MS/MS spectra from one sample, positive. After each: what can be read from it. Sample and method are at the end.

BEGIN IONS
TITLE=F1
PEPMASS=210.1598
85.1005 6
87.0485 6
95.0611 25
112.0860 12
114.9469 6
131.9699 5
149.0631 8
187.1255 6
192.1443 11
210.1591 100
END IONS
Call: C11H20N3O+; most likely C11H19N3O as [M+H]+. No structure assigned. Retention 1.8 min.

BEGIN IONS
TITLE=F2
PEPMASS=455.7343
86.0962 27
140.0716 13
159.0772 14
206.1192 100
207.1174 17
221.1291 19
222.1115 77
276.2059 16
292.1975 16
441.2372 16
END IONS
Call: Fragments with one fitting formula: 86.0962 C5H12N+. Retention 2.4 min.

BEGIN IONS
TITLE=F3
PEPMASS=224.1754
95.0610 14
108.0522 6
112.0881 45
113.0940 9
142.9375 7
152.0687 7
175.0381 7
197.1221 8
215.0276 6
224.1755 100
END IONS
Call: Tentative composition C12H22N3O+. Retention 2.6 min.

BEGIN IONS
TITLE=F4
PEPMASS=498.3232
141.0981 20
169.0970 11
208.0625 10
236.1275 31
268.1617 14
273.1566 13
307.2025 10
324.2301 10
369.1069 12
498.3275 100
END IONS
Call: Fragments with one fitting formula: 169.0970 C8H13N2O2+. Retention 2.7 min.

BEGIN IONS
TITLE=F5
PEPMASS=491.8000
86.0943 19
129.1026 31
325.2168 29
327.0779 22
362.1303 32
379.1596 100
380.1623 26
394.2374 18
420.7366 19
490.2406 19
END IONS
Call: Fragments with one fitting formula: 129.1026 C6H13N2O+. Retention 2.7 min.

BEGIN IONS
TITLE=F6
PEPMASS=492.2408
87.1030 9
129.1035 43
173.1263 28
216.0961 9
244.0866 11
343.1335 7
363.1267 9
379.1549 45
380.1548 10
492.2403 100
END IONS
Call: Tentative composition C21H35N5NaO7+. Another ion of the same compound would help confirm this. Retention 2.8 min.

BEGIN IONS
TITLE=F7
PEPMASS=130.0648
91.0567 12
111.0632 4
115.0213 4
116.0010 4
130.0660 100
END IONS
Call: Ion formula C9H8N+; adduct and structure open. May be an in-source fragment. Retention 2.8 min.

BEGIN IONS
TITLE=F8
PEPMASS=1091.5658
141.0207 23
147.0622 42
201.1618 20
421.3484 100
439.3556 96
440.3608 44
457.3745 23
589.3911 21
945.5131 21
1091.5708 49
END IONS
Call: C53H87O23+; most likely C53H86O23 as [M+H]+. No structure assigned. Retention 3.5 min.

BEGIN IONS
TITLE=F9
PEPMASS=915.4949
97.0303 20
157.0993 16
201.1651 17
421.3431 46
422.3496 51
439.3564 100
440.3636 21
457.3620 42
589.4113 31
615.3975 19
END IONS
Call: Unknown. Retention 3.6 min.

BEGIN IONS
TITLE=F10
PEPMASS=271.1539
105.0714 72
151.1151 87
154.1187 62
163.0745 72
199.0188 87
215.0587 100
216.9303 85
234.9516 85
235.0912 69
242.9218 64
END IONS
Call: Tentative composition C14H23O5+. Another ion of the same compound would help confirm this. Retention 3.8 min.

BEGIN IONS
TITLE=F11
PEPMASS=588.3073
164.0703 4
211.1222 5 C14H15N2+
343.1649 100
344.1626 7
450.3474 7
468.3561 20 C27H47N3NaO2+
469.3573 10
490.3410 34 C29H45N3NaO2+ (loss of H2O4S)
491.3459 10
588.3065 6 C29H47N3NaO6S+ (precursor)
END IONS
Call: Tentative composition C29H47N3NaO6S+. Another ion of the same compound would help confirm this. Retention 3.8 min.

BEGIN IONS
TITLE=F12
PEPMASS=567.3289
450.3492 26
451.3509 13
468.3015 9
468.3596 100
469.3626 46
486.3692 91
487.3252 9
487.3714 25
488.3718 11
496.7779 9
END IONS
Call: Tentative composition C29H48N3O6S+. What was isolated is the M+1 isotope of that ion. Retention 3.9 min.

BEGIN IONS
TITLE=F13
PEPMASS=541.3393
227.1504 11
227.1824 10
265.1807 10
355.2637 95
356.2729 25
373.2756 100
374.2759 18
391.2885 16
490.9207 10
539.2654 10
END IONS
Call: Tentative composition C29H49O9+. A better scan would help confirm this. Much of the strong signal is not assigned to this ion. Retention 4.3 min.

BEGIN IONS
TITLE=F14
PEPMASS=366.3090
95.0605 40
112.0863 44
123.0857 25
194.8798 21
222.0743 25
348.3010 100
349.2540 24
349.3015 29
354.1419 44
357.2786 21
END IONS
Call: Fragments with one fitting formula: 112.0863 C5H10N3+, 95.0605 C5H7N2+. Retention 4.5 min.

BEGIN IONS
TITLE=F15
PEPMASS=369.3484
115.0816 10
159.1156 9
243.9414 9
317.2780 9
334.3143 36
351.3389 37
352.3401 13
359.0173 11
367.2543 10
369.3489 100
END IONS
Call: Tentative composition C22H45N2O2+. A better scan would help confirm this. Retention 4.6 min.

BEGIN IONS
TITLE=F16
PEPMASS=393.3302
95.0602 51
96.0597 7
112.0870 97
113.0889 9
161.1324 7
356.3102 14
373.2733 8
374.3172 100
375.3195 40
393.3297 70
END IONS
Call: Fragments with one fitting formula: 161.1324 C12H17+, 112.0870 C5H10N3+, 95.0602 C5H7N2+. Retention 4.7 min.

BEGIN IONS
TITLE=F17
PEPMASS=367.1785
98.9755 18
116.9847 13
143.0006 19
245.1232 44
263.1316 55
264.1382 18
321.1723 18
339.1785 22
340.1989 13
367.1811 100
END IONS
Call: Losses from the precursor: CH2O2 to 321.1723. Retention 4.9 min.

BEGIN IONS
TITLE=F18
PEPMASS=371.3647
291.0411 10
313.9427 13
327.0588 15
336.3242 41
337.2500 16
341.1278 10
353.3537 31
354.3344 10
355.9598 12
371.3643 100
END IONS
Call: Tentative composition C22H47N2O2+. A better scan would help confirm this. Retention 4.9 min.

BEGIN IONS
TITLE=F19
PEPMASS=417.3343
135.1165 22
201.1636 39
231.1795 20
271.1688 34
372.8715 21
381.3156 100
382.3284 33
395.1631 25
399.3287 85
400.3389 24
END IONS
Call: Ion formula C27H45O3+; adduct and structure open. A better scan would help confirm this. Retention 5.0 min.

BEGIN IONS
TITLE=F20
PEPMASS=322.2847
95.0603 13 C5H7N2+
96.0689 1
112.0872 17 C5H10N3+
113.0880 1
200.0320 1
242.1879 1
301.9791 1
304.2804 1
305.2761 2
322.2856 100 C19H36N3O+ (precursor)
END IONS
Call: Tentatively histamine-C14:0, CCCCCCCCCCCCCC(=O)NCCc1ncc[nH]1 or a related isomer (C19H35N3O, [M+H]+). A better scan would help confirm this. Retention 5.1 min.
Possible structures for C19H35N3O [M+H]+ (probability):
histamine-C14:0, CCCCCCCCCCCCCC(=O)NCCc1ncc[nH]1: 0.37
not listed: 0.63

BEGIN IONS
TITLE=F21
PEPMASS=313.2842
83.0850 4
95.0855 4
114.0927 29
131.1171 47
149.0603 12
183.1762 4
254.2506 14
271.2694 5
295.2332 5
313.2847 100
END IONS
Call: C18H37N2O2+; most likely C18H36N2O2 as [M+H]+. No structure assigned. Retention 5.3 min.

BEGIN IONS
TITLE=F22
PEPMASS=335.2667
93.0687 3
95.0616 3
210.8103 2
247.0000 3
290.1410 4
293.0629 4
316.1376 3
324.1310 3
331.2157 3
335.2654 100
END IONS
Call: Ion formula C18H36N2NaO2+; adduct and structure open. Another ion of the same compound would help confirm this. Retention 5.3 min.

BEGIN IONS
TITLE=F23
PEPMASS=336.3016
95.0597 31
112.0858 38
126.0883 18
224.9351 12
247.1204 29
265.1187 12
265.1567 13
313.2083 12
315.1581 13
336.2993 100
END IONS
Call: Tentative composition C20H38N3O+. A better scan would help confirm this. Retention 5.3 min.

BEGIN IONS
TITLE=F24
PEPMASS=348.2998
95.0582 14
96.0445 3 C5H6NO+
112.0863 23 C5H10N3+
136.0675 2
136.8192 2
257.1139 2
287.1985 2
292.1319 3
346.1885 2
348.2997 100 C21H38N3O+ (precursor)
END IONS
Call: Tentative composition C21H38N3O+. Retention 5.3 min.

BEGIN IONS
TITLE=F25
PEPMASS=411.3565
113.0631 7
114.0873 14
131.1179 28 C6H15N2O+
184.0689 9
288.9647 8
393.3483 100 C24H45N2O2+ (loss of H2O)
394.3521 11
395.2949 9
395.3530 11
397.3136 15
END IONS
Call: Tentative composition C24H47N2O3+. A better scan would help confirm this. Retention 5.3 min.

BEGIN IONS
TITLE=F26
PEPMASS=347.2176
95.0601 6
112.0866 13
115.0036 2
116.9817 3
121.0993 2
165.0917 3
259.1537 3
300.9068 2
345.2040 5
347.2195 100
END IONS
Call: Fragments with one fitting formula: 112.0866 C5H10N3+, 95.0601 C5H7N2+. Retention 5.4 min.

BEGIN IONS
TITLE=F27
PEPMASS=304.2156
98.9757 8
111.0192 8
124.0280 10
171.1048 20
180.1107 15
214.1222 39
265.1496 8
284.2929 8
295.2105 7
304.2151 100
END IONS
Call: No annotation. Retention 5.5 min.

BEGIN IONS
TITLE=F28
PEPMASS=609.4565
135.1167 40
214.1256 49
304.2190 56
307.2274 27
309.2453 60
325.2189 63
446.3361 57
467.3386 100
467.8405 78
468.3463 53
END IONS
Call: Fragments with one fitting formula: 135.1167 C10H15+. Retention 5.5 min.

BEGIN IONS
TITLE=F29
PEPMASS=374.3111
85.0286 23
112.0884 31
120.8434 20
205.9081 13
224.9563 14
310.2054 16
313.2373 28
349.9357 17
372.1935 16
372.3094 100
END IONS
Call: Fragments with one fitting formula: 85.0286 C4H5O2+. Retention 5.6 min.

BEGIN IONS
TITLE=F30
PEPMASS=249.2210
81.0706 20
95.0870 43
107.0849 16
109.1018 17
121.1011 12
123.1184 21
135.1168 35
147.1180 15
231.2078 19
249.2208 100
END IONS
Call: C17H29O+; most likely C17H28O as [M+H]+. No structure assigned. Retention 5.6 min.

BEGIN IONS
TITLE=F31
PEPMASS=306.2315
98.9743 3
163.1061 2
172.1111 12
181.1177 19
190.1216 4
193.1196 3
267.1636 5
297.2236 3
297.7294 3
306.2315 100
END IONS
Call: No confident match or formula. Retention 5.7 min.

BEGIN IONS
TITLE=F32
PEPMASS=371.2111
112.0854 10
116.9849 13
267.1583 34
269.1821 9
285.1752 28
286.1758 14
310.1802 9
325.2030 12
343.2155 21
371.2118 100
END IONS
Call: Losses from the precursor: CO to 343.2155. Retention 5.7 min.

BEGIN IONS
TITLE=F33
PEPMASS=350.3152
95.0598 11 C5H7N2+
112.0874 21 C5H10N3+
206.9724 3
217.0234 2
218.1256 3
234.9604 3
254.0754 2
306.2319 8
335.1883 3
350.3178 100 C21H40N3O+ (precursor)
END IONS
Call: C21H40N3O+; most likely C21H39N3O as [M+H]+. No structure assigned. A better scan would help confirm this. Retention 5.7 min.
Possible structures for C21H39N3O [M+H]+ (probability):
histamine-C16:0, CCCCCCCCCCCCCCCC(=O)NCCc1ncc[nH]1: 0.30
not listed: 0.70

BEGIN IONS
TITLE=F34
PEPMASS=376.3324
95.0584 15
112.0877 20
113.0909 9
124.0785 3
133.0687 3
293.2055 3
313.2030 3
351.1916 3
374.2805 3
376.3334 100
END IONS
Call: [M+H]+ of C23H41N3O; probably histamine-C18:1, CCCCCCCCC=CCCCCCCCC(=O)NCCc1ncc[nH]1 or a near isomer. Retention 5.8 min.

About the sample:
Organism: Homo sapiens
Instrument: impact
Time: day 0
Extract: ethanol-water (9:1)
Clinical group: healthy
Material: feces
Method: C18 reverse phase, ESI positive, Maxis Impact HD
Dataset: Malawi Legume Study
